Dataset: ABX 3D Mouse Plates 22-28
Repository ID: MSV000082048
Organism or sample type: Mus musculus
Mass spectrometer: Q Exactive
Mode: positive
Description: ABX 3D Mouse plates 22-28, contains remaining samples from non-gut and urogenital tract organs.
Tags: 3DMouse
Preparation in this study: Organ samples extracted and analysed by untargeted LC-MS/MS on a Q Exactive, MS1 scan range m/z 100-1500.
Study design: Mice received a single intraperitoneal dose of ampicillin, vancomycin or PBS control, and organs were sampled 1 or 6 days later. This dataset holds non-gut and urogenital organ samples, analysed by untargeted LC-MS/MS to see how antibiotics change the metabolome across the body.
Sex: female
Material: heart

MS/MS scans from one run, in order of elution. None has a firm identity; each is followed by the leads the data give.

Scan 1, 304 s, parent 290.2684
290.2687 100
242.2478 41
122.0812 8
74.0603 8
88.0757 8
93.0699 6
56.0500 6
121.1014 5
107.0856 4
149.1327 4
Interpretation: Likely formula C16H35NO3 ([M+H]+, ion C16H36NO3+). Class: Organonitrogen compounds. Estimated probability 0.84.
Peak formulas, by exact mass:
- 56.0500 C3H6N+
- 74.0603 C3H8NO+
- 88.0757 C4H10NO+
- 93.0699 C7H9+
- 107.0856 C8H11+
- 121.1014 C9H13+
- 122.0812 C4H12NO3+
- 149.1327 C11H17+
- 242.2478 C15H32NO+ (CH4O2 lost)
- 290.2687 precursor
Structure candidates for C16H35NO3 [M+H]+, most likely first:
- N,N-bis(2-hydroxyethyl)dodecan-1-amine oxide, CCCCCCCCCCCC[N+]([O-])(CCO)CCO: 0.49
- other: 0.51

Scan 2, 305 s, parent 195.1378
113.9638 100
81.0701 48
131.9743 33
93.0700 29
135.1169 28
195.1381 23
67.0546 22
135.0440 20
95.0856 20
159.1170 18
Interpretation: Composition C12H19O2+; not identified further. Estimated probability 1.00.
Peak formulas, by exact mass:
- 67.0546 C5H7+
- 81.0701 C6H9+
- 93.0700 C7H9+
- 95.0856 C7H11+
- 135.1169 C10H15+ (C2H4O2 lost)
- 159.1170 C12H15+ (2 H2O lost)
- 195.1381 precursor

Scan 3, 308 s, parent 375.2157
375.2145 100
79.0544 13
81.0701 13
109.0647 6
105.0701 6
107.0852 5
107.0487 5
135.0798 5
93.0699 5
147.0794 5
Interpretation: Low-mass fragments fit 109.0647 C7H9O+, 107.0852 C8H11+, 105.0701 C8H9+, 93.0699 C7H9+, 81.0701 C6H9+, 79.0544 C6H7+. Formula: undetermined. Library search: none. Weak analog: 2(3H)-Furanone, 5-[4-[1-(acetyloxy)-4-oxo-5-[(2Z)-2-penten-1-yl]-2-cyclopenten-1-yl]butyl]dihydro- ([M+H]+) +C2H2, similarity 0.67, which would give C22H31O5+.

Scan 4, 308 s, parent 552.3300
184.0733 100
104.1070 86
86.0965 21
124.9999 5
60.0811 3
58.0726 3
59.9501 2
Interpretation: A weak lead: LPC 18:2;O2, C26H50NO9P, [M+H]+. Estimated probability 0.91.
Peak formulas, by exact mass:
- 86.0965 C5H12N+
- 104.1070 C5H14NO+
- 124.9999 C2H6O4P+
- 184.0733 C5H15NO4P+

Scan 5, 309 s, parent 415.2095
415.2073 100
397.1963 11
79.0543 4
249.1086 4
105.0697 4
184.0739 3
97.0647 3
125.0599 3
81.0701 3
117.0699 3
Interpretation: Low-mass fragments fit 125.0599 C7H9O2+, 117.0699 C9H9+, 105.0697 C8H9+, 97.0647 C6H9O+, 81.0701 C6H9+, 79.0543 C6H7+. Formula: undetermined. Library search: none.

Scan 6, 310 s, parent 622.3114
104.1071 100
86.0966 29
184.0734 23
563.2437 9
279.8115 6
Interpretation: A weak lead: PC 22:5;O, C30H50NO9P, [M+Na]+. Estimated probability 0.63.
Peak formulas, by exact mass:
- 86.0966 C5H12N+
- 104.1071 C5H14NO+

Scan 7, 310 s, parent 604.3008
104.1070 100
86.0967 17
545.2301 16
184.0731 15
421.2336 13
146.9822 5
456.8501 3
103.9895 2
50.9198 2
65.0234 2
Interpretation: Low-mass fragments fit 104.1070 C5H14NO+, 86.0967 C5H12N+. Often a marker: 104.1070 (choline); isomers are possible. Formula candidates: C30H48NNaO8P+ 0.22. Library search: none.

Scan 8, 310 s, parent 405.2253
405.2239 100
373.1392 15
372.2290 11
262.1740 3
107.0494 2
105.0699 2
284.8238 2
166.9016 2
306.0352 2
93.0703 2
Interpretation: Best ion formula, uncertain: C21H34NaO6+. A better scan would help confirm this.

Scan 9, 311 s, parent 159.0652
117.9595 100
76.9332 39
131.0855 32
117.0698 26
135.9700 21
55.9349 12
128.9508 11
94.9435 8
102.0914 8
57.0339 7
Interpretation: Best ion formula, uncertain: C7H11O4+. A better scan would help confirm this. Much of the strong signal is not assigned to this ion.

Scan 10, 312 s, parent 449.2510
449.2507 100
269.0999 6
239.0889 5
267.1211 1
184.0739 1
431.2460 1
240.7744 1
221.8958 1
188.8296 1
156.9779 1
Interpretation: Best ion formula, uncertain: C23H38NaO7+. Estimated probability 0.62.
Peak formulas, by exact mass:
- 184.0739 C9H12O4+•
- 239.0889 C10H16NaO5+
- 267.1211 C12H20NaO5+
- 269.0999 C11H18NaO6+
- 449.2507 precursor

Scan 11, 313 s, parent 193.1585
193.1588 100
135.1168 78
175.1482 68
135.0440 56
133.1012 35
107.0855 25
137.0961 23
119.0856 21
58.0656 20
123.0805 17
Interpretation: Likely formula C13H20O ([M+H]+, ion C13H21O+). Estimated probability 0.78.
Peak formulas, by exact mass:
- 107.0855 C8H11+ (C5H10O lost)
- 119.0856 C9H11+ (C4H10O lost)
- 123.0805 C8H11O+ (C5H10 lost)
- 133.1012 C10H13+ (C3H8O lost)
- 135.1168 C10H15+ (C3H6O lost)
- 137.0961 C9H13O+ (C4H8 lost)
- 175.1482 C13H19+ (H2O lost)
- 193.1588 precursor

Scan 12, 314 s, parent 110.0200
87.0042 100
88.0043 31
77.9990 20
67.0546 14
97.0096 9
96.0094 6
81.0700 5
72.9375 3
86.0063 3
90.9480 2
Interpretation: Reads as magnesium adduct ion (MgC2H4N3O+). A better scan would help confirm this. Estimated probability 0.89.

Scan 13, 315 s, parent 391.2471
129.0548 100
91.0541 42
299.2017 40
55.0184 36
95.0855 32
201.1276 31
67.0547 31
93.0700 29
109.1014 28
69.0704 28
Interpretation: Formula candidates: C23H35O5+ 0.81. Top candidate: [M+H]+ of C23H34O5. If C23H35O5+: fragments: 299.2017 C20H27O2+, 201.1276 C14H17O+, 129.0548 C6H9O3+, 109.1014 C8H13+, 95.0855 C7H11+, 93.0700 C7H9+, 91.0541 C7H7+, 69.0704 C5H9+, 67.0547 C5H7+, 55.0184 C3H3O+. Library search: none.

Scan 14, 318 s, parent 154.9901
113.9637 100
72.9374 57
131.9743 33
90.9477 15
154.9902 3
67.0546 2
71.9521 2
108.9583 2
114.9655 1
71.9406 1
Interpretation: Likely inorganic or metal-containing ion. Estimated probability 0.80.

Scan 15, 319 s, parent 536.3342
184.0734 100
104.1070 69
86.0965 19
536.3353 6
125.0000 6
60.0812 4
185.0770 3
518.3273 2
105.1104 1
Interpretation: A weak lead: LPC 18:2;O, C26H50NO8P, [M+H]+. Estimated probability 0.95.
Peak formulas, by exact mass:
- 86.0965 C5H12N+
- 104.1070 C5H14NO+
- 125.0000 C2H6O4P+
- 184.0734 C5H15NO4P+
- 536.3353 precursor
